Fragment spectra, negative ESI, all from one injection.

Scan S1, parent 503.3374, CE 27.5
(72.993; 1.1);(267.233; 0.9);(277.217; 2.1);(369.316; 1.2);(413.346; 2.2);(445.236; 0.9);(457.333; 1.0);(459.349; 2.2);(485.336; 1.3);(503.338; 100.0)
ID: The ion is C30H47O6-. (p = 0.95).
Annotated peaks: 72.993 C2HO3- | 267.233 C17H31O2- | 277.217 C18H29O2- | 369.316 C26H41O- | 457.333 C29H45O4- | 459.349 C29H47O4- | 503.338 C30H47O6- (precursor)

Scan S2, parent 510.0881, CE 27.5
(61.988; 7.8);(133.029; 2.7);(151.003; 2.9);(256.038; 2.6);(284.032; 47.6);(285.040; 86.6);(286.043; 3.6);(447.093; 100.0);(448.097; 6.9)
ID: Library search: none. Ranked ion formulas (unconfirmed): C21H20NO14- (score 0.85, explains 91%). If right, neutral C21H21NO14, [M-H]-.

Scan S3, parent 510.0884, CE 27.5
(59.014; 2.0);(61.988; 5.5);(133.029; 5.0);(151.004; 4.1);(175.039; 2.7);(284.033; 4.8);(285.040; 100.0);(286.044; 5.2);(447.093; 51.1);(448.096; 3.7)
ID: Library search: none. No formula scored well.

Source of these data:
Organism listed for the study: Salix chienii
Acquired on: Q Exactive
Data set: Reference metabolome of Salix chienii, several tissues, redundant spectra removed
